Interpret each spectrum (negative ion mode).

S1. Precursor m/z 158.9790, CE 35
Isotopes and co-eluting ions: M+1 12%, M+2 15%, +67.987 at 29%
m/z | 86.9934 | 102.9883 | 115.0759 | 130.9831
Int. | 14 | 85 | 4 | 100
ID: Probably not a sample metabolite as such: magnesium adduct ion, MgC3H3O6-. Elutes at 494 s.

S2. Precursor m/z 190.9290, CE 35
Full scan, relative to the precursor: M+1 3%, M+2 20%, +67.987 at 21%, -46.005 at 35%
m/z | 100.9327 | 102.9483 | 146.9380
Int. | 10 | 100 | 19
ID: Likely inorganic or metal-containing ion. Elutes at 495 s.

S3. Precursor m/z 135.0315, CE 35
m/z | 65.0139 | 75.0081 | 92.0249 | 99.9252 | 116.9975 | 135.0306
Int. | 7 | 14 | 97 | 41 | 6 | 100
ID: Tentative composition C5H3N4O-. This spectrum alone may not be enough to confirm it. The spectrum may be mixed. Elutes at 498 s.
Fragment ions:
  65.0139 C3HN2-
  92.0249 C4H2N3-
  135.0306 C5H3N4O- precursor

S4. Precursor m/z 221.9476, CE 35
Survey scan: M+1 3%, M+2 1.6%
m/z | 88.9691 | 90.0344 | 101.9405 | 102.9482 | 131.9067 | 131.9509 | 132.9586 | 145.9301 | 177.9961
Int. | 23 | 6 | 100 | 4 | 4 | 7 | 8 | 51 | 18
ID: Likely inorganic or metal-containing ion. Elutes at 493 s.

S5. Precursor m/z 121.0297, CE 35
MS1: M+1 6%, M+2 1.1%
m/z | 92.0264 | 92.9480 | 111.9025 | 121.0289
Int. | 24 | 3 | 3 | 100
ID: Ion C7H5O2-, likely [M-H]- of C7H6O2; structure open. Elutes at 497 s.
Chance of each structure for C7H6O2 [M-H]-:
  4-hydroxybenzaldehyde, O=Cc1ccc(O)cc1 (0.36)
  2-Hydroxybenzaldehyde, O=Cc1ccccc1O (0.11)
  other (0.53)
Fragment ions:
  92.0264 C6H4O-•
  121.0289 C7H5O2- precursor

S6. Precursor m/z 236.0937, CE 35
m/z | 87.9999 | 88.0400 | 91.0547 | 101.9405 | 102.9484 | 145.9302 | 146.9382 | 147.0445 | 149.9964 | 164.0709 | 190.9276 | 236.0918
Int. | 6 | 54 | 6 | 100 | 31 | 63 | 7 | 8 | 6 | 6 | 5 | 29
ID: Ion C12H14NO4-, likely [M-H]- of C12H15NO4; structure open. Some main peaks are unassigned, so the spectrum may be mixed. The spectrum may be mixed. Elutes at 498 s.

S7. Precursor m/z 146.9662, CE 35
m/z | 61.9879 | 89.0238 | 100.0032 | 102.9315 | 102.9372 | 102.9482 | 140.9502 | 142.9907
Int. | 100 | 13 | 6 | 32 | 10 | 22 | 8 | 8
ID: Unassigned. The spectrum may be mixed. Elutes at 497 s.

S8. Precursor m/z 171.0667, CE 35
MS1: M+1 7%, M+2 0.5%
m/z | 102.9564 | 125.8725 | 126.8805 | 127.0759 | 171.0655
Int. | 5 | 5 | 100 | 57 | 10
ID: Ion C8H11O4-, likely [M-H]- of C8H12O4; structure open. Some main peaks are unassigned, so the spectrum may be mixed. Elutes at 493 s.

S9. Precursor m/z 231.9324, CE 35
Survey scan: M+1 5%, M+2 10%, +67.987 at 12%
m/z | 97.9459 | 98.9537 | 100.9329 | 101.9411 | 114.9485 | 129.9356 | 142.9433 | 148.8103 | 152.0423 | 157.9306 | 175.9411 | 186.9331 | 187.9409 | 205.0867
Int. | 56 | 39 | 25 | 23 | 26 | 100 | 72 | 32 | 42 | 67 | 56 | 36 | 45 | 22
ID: Likely inorganic or metal-containing ion. Elutes at 496 s.

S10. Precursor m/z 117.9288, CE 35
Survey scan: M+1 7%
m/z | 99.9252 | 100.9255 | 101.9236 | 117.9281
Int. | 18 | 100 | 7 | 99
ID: Likely inorganic or metal-containing ion. A better scan would help confirm this. Elutes at 492 s.

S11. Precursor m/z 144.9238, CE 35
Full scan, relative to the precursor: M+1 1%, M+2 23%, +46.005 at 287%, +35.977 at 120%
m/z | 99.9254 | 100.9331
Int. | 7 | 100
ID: Likely inorganic or metal-containing ion. Elutes at 496 s.

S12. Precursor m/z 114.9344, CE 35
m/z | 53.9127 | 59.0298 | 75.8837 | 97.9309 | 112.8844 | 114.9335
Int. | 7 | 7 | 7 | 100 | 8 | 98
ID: Likely inorganic or metal-containing ion. Elutes at 494 s.

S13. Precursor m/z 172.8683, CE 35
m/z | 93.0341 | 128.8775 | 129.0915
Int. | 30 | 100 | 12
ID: Likely inorganic or metal-containing ion. The spectrum may be mixed. Elutes at 496 s.

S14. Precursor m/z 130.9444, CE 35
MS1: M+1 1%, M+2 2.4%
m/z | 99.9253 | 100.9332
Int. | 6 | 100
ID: Likely inorganic or metal-containing ion. Elutes at 495 s.

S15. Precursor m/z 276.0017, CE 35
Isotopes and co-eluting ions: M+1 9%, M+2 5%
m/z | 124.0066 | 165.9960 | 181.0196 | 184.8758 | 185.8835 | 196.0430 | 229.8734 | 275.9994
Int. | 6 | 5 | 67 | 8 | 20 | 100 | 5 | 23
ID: Tentatively 3-(methylthio)acetaminophen sulfate, CSc1cc(NC(C)=O)ccc1OS(=O)(=O)O or a related isomer (C9H11NO5S2, [M-H]-). Elutes at 494 s.
Chance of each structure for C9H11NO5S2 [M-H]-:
  3-(methylthio)acetaminophen sulfate, CSc1cc(NC(C)=O)ccc1OS(=O)(=O)O (0.41)
  other (0.59)
Fragment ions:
  124.0066 C2H6NO3S-
  165.9960 C7H4NO2S-
  181.0196 C8H7NO2S-•
  196.0430 C9H10NO2S-
  275.9994 C9H10NO5S2- precursor

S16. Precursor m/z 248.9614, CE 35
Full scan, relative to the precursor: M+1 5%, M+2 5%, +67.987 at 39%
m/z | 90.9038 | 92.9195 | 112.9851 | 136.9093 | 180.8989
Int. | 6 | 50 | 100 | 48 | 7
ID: Likely inorganic or metal-containing ion. A better scan would help confirm this. Elutes at 494 s.

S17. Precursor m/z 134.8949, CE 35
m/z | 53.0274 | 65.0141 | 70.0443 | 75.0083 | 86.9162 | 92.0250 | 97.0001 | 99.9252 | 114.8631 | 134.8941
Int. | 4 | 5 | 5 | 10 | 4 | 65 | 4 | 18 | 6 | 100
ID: Likely inorganic or metal-containing ion. A better scan would help confirm this. The spectrum may be mixed. Elutes at 494 s.

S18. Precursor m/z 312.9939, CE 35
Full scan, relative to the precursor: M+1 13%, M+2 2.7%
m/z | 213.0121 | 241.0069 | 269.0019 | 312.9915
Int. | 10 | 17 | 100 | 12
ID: Ion C14H5N2O5S-, likely [M-H]- of C14H6N2O5S; structure open. Elutes at 497 s.

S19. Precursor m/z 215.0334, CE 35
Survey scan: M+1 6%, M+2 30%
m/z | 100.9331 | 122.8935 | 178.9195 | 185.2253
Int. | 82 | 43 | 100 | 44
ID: Tentative composition C5H12O7P-. Some main peaks are unassigned, so the spectrum may be mixed. Elutes at 494 s.

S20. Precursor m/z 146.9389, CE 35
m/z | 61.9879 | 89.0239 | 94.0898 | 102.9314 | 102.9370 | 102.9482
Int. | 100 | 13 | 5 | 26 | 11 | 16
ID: Unknown. The spectrum may be mixed. Elutes at 494 s.

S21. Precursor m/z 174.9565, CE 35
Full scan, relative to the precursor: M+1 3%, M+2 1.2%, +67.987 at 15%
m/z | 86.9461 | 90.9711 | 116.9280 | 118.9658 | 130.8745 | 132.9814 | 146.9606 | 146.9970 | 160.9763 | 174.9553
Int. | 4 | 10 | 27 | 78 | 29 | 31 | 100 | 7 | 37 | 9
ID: Probably not a sample metabolite as such: calcium adduct ion, CaC3H3O6-. Elutes at 495 s.

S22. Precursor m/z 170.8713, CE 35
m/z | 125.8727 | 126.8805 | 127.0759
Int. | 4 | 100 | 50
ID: Likely inorganic or metal-containing ion. The spectrum may be mixed. Elutes at 497 s.

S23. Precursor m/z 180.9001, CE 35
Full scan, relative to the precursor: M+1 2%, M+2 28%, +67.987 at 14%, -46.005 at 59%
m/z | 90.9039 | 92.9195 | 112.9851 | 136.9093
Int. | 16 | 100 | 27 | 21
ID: Likely inorganic or metal-containing ion. Elutes at 492 s.

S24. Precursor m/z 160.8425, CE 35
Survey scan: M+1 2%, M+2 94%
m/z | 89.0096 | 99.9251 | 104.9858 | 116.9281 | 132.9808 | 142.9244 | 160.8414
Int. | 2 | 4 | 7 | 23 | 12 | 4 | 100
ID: Likely inorganic or metal-containing ion. Elutes at 495 s.

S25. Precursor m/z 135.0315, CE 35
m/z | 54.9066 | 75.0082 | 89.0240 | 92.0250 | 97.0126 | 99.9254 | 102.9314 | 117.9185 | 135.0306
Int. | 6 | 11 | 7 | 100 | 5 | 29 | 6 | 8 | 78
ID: Mass differences fit HNCO to 92.0250. Ranked ion formulas (unconfirmed): C5H3N4O-, score 0.55. The spectrum may be mixed. Elutes at 493 s.

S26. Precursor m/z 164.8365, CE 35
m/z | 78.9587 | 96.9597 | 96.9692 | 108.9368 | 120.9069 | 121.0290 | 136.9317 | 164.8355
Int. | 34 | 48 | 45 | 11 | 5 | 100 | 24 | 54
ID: Likely inorganic or metal-containing ion. The spectrum may be mixed. Elutes at 496 s.

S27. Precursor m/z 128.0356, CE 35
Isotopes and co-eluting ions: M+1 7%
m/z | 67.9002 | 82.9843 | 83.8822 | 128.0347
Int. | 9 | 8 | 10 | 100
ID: The ion is C5H6NO3-. Elutes at 496 s.

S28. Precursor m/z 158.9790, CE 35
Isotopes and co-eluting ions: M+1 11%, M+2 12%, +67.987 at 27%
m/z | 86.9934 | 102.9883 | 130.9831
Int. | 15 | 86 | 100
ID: Probably not a sample metabolite as such: magnesium adduct ion, MgC3H3O6-. Elutes at 499 s.

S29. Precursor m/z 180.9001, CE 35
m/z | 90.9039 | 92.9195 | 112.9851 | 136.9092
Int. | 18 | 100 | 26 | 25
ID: Likely inorganic or metal-containing ion. The spectrum may be mixed. Elutes at 498 s.

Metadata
Source: Homo sapiens
MS platform: Thermo Fusion Tribrid Orbitrap
Preparation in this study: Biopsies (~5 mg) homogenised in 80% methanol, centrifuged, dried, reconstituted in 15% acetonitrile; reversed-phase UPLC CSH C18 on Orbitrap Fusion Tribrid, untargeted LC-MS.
Material: colon biopsy
Treatment: none (non-IBD control)
Clinical group: non-IBD control
Run details: factor: Control; sample source: Biopsy
Data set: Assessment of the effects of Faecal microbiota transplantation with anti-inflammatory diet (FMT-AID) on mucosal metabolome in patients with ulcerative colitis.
